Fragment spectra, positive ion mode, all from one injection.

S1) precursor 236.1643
strong (>30%): 121.089 [C8H11N+•] 190.159 [C13H20N+ (loss of CH2O2)] 236.165 [C14H22NO2+ (precursor)]
medium (5-30%): 120.079 122.098 134.095 148.113 [C10H14N+ (loss of C4H8O2)] 191.164
weak (<5%): 91.057 92.021 95.089 121.136 129.068 132.085 135.100 141.065 146.090 147.099 153.125 159.038 161.120 163.002 175.134 178.019 188.145 190.119 192.168 197.078 205.098 209.119 212.936 215.024
Identity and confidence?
Tentative composition C14H22NO2+. The call may need more than this one scan. Retention 6.7 min.
Ranked candidates for C14H21NO2 [M+H]+: 2-(2,6-dimethylanilino)-4-methylpentanoic acid, Cc1cccc(C)c1NC(CC(C)C)C(=O)O (0.07); 2-(3,5-dimethylanilino)-4-methylpentanoic acid, Cc1cc(C)cc(NC(CC(C)C)C(=O)O)c1 (0.04); not listed (0.89)

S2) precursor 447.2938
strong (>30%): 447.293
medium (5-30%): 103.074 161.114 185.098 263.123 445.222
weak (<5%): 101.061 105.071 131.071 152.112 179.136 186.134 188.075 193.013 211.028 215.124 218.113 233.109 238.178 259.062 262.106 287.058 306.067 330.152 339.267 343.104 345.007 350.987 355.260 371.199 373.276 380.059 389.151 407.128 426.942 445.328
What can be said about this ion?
By mass alone: 131.071 C6H11O3+. Retention 5.8 min.

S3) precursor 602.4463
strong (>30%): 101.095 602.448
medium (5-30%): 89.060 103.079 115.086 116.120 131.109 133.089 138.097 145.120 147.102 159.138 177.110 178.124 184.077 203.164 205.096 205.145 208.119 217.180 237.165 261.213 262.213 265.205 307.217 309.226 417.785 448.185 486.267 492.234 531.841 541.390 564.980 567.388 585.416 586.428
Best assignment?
By mass alone: 147.102 C7H15O3+, 115.086 C5H11N2O+, 89.060 C4H9O2+. Retention 6.7 min.

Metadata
Sample origin: Homo sapiens
Mass spectrometer: maXis 4G
Preparation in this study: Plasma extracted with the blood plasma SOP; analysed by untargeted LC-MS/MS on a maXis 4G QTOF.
Clinical group: healthy
Material: blood plasma
Data set: Nobel twin study blood plasma
